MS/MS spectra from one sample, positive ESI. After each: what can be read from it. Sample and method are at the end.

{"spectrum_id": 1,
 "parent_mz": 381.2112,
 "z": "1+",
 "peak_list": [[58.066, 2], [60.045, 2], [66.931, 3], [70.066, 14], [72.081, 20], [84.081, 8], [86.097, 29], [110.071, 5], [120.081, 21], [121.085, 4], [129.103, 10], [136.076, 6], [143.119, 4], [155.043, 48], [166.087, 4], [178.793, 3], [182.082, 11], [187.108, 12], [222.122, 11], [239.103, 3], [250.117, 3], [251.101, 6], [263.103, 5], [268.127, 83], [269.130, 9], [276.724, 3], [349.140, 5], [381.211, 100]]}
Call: Ion formula probably C16H30N4NaO5+. Confidence 0.72. Observed at 150 s.
Peak assignments: m/z 70.066 C4H8N+; m/z 72.081 C4H10N+; m/z 84.081 C5H10N+; m/z 86.097 C5H12N+; m/z 110.071 C5H8N3+; m/z 120.081 C8H10N+; m/z 129.103 C6H13N2O+; m/z 136.076 C8H10NO+; m/z 143.119 C7H15N2O+; m/z 155.043 C4H8N2NaO3+; m/z 166.087 C9H12NO2+; m/z 182.082 C9H12NO3+; m/z 187.108 C8H15N2O3+; m/z 222.122 C9H17N3NaO2+; m/z 250.117 C10H17N3NaO3+; m/z 251.101 C10H16N2NaO4+; m/z 268.127 C10H19N3NaO4+; m/z 381.211 precursor

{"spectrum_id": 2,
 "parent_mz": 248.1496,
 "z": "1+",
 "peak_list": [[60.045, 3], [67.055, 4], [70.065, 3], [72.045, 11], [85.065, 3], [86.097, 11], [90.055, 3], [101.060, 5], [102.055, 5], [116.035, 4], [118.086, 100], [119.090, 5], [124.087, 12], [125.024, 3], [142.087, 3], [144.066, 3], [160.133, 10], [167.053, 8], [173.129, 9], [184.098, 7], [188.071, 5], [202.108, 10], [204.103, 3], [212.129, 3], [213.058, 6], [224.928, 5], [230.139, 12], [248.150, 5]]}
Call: [M+H]+ of C11H21NO5, probably CCOC(=O)CCNC(=O)C(O)C(C)(C)CO. Likely class: Carboxylic acids and derivatives. Confidence 0.71. Observed at 151 s.
Possible structures for C11H21NO5 [M+H]+ (probability): CCOC(=O)CCNC(=O)C(O)C(C)(C)CO (71%); none of these (29%)
Peak assignments: m/z 72.045 C3H6NO+; m/z 86.097 C5H12N+; m/z 101.060 C5H9O2+; m/z 102.055 C4H8NO2+; m/z 118.086 C5H12NO2+; m/z 160.133 C8H18NO2+ loss of C3H4O3; m/z 184.098 C9H14NO3+ loss of C2H8O2; m/z 202.108 C9H16NO4+ loss of C2H6O; m/z 230.139 C11H20NO4+ loss of H2O; m/z 248.150 precursor

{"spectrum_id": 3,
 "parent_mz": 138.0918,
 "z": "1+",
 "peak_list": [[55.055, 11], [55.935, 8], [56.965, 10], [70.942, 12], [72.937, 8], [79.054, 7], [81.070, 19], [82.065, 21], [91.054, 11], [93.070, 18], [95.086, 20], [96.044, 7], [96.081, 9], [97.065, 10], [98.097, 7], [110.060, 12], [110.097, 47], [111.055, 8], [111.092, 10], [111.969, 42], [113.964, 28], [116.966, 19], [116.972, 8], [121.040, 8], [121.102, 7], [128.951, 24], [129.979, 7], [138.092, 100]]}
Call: Ion formula probably C8H12NO+. This scan alone may not settle the call. Observed at 152 s.

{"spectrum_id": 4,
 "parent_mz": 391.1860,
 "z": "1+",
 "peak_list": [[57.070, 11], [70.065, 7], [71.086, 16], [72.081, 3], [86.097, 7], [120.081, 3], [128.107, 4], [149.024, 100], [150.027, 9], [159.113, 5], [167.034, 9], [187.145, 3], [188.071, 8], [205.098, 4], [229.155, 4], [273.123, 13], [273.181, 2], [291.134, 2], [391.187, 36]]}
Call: Tentative formulas, best first: C20H27N2O6+ (score 0.57, explains 98%). Assuming C20H27N2O6+: main product ions: 273.123 C15H17N2O3+, 229.155 C11H21N2O3+, 188.071 C11H10NO2+, 167.034 C8H7O4+, 159.113 C7H15N2O2+, 149.024 C8H5O3+, 86.097 C5H12N+, 71.086 C5H11+, 70.065 C4H8N+, 57.070 C4H9+. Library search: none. Observed at 153 s.

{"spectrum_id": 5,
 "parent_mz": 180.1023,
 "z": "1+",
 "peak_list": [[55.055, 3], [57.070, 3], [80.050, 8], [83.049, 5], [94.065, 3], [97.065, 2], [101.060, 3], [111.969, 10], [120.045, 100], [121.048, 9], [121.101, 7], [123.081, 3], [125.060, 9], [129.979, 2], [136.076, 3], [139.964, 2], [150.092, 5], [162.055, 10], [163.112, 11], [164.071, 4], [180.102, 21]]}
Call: Ion formula probably C10H14NO2+. Confidence 0.81. Observed at 153 s.
Peak assignments: m/z 80.050 C5H6N+; m/z 83.049 C5H7O+ loss of C5H7NO; m/z 120.045 C7H6NO+ loss of C3H8O; m/z 121.101 C9H13+ loss of CHNO2; m/z 125.060 C7H9O2+ loss of C3H5N; m/z 150.092 C9H12NO+ loss of CH2O; m/z 180.102 precursor

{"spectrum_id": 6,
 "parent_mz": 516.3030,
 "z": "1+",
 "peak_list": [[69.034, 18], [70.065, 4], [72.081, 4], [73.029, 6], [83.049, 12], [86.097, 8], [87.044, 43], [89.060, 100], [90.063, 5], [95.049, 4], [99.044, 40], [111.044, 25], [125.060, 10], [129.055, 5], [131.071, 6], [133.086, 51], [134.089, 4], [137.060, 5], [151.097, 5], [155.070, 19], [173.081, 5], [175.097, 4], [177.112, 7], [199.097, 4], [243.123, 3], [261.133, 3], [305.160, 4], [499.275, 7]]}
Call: Ion formula probably C22H46NO12+. Confidence 0.69. Observed at 154 s.
Possible structures for C22H42O12 [M+NH4]+ (probability): OCCOCCOCCOCCOC1COC2C(OCCOCCOCCOCCO)COC12 (28%); O=C(CCCCC(=O)OCCOCCOCCOCCO)OCCOCCOCCOCCO (6%); OCCOCCOCCOCCOCCOC1COC2C(OCCOCCOCCO)COC12 (in silico) (3%); none of these (63%)
Peak assignments: m/z 69.034 C4H5O+; m/z 73.029 C3H5O2+; m/z 83.049 C5H7O+; m/z 87.044 C4H7O2+; m/z 89.060 C4H9O2+; m/z 99.044 C5H7O2+; m/z 111.044 C6H7O2+; m/z 125.060 C7H9O2+; m/z 129.055 C6H9O3+; m/z 131.071 C6H11O3+; m/z 133.086 C6H13O3+; m/z 137.060 C8H9O2+; m/z 151.097 C6H15O4+; m/z 155.070 C8H11O3+; m/z 173.081 C8H13O4+; m/z 177.112 C8H17O4+; m/z 499.275 C22H43O12+ loss of NH3

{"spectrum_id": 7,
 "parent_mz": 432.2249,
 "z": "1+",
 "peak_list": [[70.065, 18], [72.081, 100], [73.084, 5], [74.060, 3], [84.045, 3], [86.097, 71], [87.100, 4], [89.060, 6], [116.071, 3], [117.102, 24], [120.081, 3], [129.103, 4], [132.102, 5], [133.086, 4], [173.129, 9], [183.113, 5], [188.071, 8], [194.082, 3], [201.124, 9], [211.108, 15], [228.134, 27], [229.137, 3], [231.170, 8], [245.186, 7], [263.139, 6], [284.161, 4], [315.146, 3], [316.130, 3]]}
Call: Likely CC(C)C(N)C(=O)NC(CCC(N)=O)C(=O)NC(Cc1c[nH]c2ccccc12)C(=O)O or a close isomer (C21H29N5O5, [M+H]+). Likely class: Polypeptides. Confidence 0.72. Observed at 155 s.
Possible structures for C21H29N5O5 [M+H]+ (probability): CC(C)C(N)C(=O)NC(CCC(N)=O)C(=O)NC(Cc1c[nH]c2ccccc12)C(=O)O (72%); none of these (28%)
Peak assignments: m/z 70.065 C4H8N+; m/z 72.081 C4H10N+; m/z 86.097 C5H12N+; m/z 117.102 C5H13N2O+; m/z 132.102 C6H14NO2+; m/z 173.129 C8H17N2O2+; m/z 183.113 C9H15N2O2+; m/z 188.071 C11H10NO2+; m/z 201.124 C9H17N2O3+; m/z 211.108 C10H15N2O3+; m/z 228.134 C10H18N3O3+; m/z 231.170 C11H23N2O3+; m/z 245.186 C12H25N2O3+; m/z 263.139 C14H19N2O3+

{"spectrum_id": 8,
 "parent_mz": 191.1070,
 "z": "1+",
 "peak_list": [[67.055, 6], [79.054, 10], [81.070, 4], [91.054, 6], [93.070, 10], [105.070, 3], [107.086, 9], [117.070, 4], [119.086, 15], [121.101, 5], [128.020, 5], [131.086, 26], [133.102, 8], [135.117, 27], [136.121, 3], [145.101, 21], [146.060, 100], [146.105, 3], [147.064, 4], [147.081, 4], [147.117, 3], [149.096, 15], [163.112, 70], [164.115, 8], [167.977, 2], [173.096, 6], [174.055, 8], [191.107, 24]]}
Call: Composition C12H15O2+; not identified further. Confidence 0.99. Observed at 156 s.
Peak assignments: m/z 67.055 C5H7+; m/z 79.054 C6H7+; m/z 91.054 C7H7+; m/z 93.070 C7H9+ loss of C5H6O2; m/z 107.086 C8H11+ loss of C4H4O2; m/z 117.070 C9H9+ loss of C3H6O2; m/z 119.086 C9H11+ loss of C3H4O2; m/z 121.101 C9H13+ loss of C3H2O2; m/z 131.086 C10H11+ loss of C2H4O2; m/z 133.102 C10H13+ loss of C2H2O2; m/z 135.117 C10H15+ loss of C2O2; m/z 145.101 C11H13+ loss of CH2O2; m/z 149.096 C10H13O+ loss of C2H2O; m/z 163.112 C11H15O+ loss of CO; m/z 173.096 C12H13O+ loss of H2O; m/z 191.107 precursor

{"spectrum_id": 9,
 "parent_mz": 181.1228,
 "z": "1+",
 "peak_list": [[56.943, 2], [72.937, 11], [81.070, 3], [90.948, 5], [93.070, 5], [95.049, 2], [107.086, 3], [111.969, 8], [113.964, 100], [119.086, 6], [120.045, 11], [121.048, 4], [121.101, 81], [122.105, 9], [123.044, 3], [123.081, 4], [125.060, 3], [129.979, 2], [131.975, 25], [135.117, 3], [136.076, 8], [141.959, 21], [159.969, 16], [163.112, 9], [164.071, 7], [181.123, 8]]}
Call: Ion formula probably C11H17O2+. This spectrum alone may not be enough to confirm it. Some main peaks are unassigned, so the spectrum may be mixed. Observed at 157 s.

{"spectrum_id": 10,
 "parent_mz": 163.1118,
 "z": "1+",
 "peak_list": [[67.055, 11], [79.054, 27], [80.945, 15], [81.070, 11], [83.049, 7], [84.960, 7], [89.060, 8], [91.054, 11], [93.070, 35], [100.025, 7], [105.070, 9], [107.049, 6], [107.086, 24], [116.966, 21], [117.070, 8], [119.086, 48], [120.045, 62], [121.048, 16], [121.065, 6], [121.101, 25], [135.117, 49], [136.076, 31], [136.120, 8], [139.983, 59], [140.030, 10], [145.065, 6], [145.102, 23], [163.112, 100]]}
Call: Composition C11H15O+; not identified further. Confidence 1.00. Observed at 157 s.
Peak assignments: m/z 67.055 C5H7+ loss of C6H8O; m/z 79.054 C6H7+ loss of C5H8O; m/z 81.070 C6H9+ loss of C5H6O; m/z 83.049 C5H7O+ loss of C6H8; m/z 91.054 C7H7+ loss of C4H8O; m/z 93.070 C7H9+ loss of C4H6O; m/z 105.070 C8H9+ loss of C3H6O; m/z 107.049 C7H7O+ loss of C4H8; m/z 107.086 C8H11+ loss of C3H4O; m/z 117.070 C9H9+ loss of C2H6O; m/z 119.086 C9H11+ loss of C2H4O; m/z 121.065 C8H9O+ loss of C3H6; m/z 121.101 C9H13+ loss of C2H2O; m/z 135.117 C10H15+ loss of CO; m/z 145.102 C11H13+ loss of H2O; m/z 163.112 precursor

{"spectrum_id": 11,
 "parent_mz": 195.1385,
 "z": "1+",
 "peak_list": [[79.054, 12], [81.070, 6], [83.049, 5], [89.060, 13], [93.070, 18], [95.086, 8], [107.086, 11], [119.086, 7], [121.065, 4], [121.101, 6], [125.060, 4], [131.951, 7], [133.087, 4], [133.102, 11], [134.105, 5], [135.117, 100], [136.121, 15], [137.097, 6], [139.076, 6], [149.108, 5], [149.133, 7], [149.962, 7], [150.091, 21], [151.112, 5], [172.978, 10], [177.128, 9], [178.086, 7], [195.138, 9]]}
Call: Ion C12H19O2+, likely [M+H]+ of C12H18O2; structure open. Confidence 0.73. Observed at 158 s.
Peak assignments: m/z 79.054 C6H7+; m/z 81.070 C6H9+; m/z 83.049 C5H7O+; m/z 93.070 C7H9+; m/z 95.086 C7H11+; m/z 107.086 C8H11+ loss of C4H8O2; m/z 119.086 C9H11+ loss of C3H8O2; m/z 121.065 C8H9O+ loss of C4H10O; m/z 121.101 C9H13+ loss of C3H6O2; m/z 125.060 C7H9O2+ loss of C5H10; m/z 133.102 C10H13+ loss of C2H6O2; m/z 135.117 C10H15+ loss of C2H4O2; m/z 137.097 C9H13O+ loss of C3H6O; m/z 139.076 C8H11O2+ loss of C4H8; m/z 149.133 C11H17+ loss of CH2O2; m/z 151.112 C10H15O+ loss of C2H4O; m/z 177.128 C12H17O+ loss of H2O; m/z 195.138 precursor

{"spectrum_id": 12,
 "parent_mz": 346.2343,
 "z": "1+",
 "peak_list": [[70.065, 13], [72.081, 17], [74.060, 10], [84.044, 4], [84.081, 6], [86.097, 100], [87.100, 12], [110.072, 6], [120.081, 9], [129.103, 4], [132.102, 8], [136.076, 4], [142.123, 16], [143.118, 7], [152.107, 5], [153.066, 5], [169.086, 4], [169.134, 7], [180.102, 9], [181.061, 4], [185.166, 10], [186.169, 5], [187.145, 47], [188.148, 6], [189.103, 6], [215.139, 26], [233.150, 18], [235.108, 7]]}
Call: Tentatively Thr-Leu-Ile, CCC(C)C(NC(=O)C(CC(C)C)NC(=O)C(N)C(C)O)C(=O)O or a related isomer (C16H31N3O5, [M+H]+). Likely class: Polypeptides. Confidence 0.52. Observed at 159 s.
Possible structures for C16H31N3O5 [M+H]+ (probability): Thr-Ile-Ile, CCC(C)C(NC(=O)C(NC(=O)C(N)C(C)O)C(C)CC)C(=O)O (13%); Thr-Ile-Leu, CCC(C)C(NC(=O)C(N)C(C)O)C(=O)NC(CC(C)C)C(=O)O (7%); Thr-Leu-Ile, CCC(C)C(NC(=O)C(CC(C)C)NC(=O)C(N)C(C)O)C(=O)O (5%); none of these (75%)
Peak assignments: m/z 70.065 C4H8N+; m/z 72.081 C4H10N+; m/z 74.060 C3H8NO+; m/z 84.081 C5H10N+; m/z 86.097 C5H12N+; m/z 110.072 C5H8N3+; m/z 120.081 C8H10N+; m/z 132.102 C6H14NO2+; m/z 142.123 C8H16NO+; m/z 143.118 C7H15N2O+; m/z 152.107 C9H14NO+; m/z 153.066 C7H9N2O2+; m/z 169.086 C9H13O3+; m/z 169.134 C9H17N2O+; m/z 180.102 C10H14NO2+; m/z 181.061 C8H9N2O3+; m/z 185.166 C10H21N2O+; m/z 187.145 C9H19N2O2+; m/z 189.103 C11H13N2O+; m/z 215.139 C10H19N2O3+; m/z 233.150 C10H21N2O4+

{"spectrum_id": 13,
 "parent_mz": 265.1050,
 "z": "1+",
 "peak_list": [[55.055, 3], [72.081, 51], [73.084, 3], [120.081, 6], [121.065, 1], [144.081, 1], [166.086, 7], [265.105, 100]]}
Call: Small ions: 120.081 C8H10N+, 72.081 C4H10N+, 55.055 C4H7+. No confident formula. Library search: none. Observed at 159 s.

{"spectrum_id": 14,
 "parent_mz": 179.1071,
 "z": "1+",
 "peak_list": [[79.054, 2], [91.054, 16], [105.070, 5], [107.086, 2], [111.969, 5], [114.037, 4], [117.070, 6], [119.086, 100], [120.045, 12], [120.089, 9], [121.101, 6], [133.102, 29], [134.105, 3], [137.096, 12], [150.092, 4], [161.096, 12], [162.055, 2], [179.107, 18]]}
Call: Ion C11H15O2+, likely [M+H]+ of C11H14O2; structure open. Confidence 0.77. Observed at 159 s.
Peak assignments: m/z 91.054 C7H7+ loss of C4H8O2; m/z 105.070 C8H9+ loss of C3H6O2; m/z 117.070 C9H9+ loss of C2H6O2; m/z 119.086 C9H11+ loss of C2H4O2; m/z 121.101 C9H13+ loss of C2H2O2; m/z 133.102 C10H13+ loss of CH2O2; m/z 137.096 C9H13O+ loss of C2H2O; m/z 161.096 C11H13O+ loss of H2O; m/z 179.107 precursor

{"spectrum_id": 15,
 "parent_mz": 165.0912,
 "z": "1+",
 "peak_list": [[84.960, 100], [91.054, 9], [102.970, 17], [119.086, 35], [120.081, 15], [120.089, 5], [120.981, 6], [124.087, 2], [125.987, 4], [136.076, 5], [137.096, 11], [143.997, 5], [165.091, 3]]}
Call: Precursor loses CO to 137.096, CH2O2 to 119.086. Small ions: 137.096 C9H13O+, 120.081 C8H10N+, 119.086 C9H11+, 91.054 C7H7+. Commonly read as 120.081 (phenylalanine immonium), though other structures fit. No confident formula. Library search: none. Observed at 160 s.

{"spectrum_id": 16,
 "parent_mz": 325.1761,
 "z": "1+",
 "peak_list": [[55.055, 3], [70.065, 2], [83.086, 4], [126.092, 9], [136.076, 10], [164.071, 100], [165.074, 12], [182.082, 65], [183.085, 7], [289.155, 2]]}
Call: Ion C16H25N2O5+, likely [M+H]+ of C16H24N2O5; structure open. This scan alone may not settle the call. Confidence 0.77. Observed at 161 s.
Peak assignments: m/z 126.092 C7H12NO+; m/z 136.076 C8H10NO+; m/z 164.071 C9H10NO2+; m/z 182.082 C9H12NO3+

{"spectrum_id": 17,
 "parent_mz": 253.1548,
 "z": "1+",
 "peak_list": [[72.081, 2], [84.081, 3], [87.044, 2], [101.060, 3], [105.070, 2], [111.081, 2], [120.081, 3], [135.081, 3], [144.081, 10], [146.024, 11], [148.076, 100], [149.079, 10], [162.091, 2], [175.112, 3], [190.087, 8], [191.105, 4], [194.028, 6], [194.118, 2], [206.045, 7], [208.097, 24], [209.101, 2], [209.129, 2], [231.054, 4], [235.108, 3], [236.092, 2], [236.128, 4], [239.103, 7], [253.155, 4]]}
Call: Ion C13H21N2O3+, likely [M+NH4]+ of C13H17NO3; structure open. Confidence 0.72. Observed at 161 s.
Peak assignments: m/z 144.081 C10H10N+; m/z 148.076 C9H10NO+; m/z 190.087 C11H12NO2+ loss of C2H9NO; m/z 208.097 C11H14NO3+ loss of C2H7N; m/z 253.155 precursor

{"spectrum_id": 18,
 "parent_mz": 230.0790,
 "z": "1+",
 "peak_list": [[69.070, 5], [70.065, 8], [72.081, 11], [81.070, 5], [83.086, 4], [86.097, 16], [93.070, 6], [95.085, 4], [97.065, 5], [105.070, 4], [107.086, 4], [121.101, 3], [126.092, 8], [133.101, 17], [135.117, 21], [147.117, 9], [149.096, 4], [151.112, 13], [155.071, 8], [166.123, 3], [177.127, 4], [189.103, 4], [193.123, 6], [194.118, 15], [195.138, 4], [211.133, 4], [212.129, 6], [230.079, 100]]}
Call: Composition C11H13NNaO3+; not identified further. This ion alone may not settle the call. Observed at 162 s.

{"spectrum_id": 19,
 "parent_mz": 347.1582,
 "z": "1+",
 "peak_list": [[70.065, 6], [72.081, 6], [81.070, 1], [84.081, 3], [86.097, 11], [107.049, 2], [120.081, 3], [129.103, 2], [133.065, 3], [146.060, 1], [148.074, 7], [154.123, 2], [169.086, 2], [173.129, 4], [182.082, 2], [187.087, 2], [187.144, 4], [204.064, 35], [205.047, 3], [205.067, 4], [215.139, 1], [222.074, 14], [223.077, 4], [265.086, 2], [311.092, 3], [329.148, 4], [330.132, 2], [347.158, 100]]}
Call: Ion formula probably C16H24N2NaO5+. This scan alone may not settle the call. Confidence 0.77. Observed at 163 s.
Peak assignments: m/z 70.065 C4H8N+; m/z 72.081 C4H10N+; m/z 81.070 C6H9+; m/z 84.081 C5H10N+; m/z 86.097 C5H12N+; m/z 107.049 C7H7O+; m/z 120.081 C8H10N+; m/z 129.103 C6H13N2O+; m/z 133.065 C9H9O+; m/z 146.060 C9H8NO+; m/z 148.074 C7H11NNaO+; m/z 154.123 C9H16NO+; m/z 169.086 C9H13O3+; m/z 173.129 C8H17N2O2+; m/z 182.082 C9H12NO3+; m/z 187.087 C11H11N2O+; m/z 187.144 C9H19N2O2+; m/z 204.064 C9H11NNaO3+; m/z 205.047 C9H10NaO4+; m/z 215.139 C10H19N2O3+; m/z 222.074 C9H13NNaO4+; m/z 329.148 C16H22N2NaO4+ loss of H2O; m/z 330.132 C16H21NNaO5+ loss of NH3; m/z 347.158 precursor

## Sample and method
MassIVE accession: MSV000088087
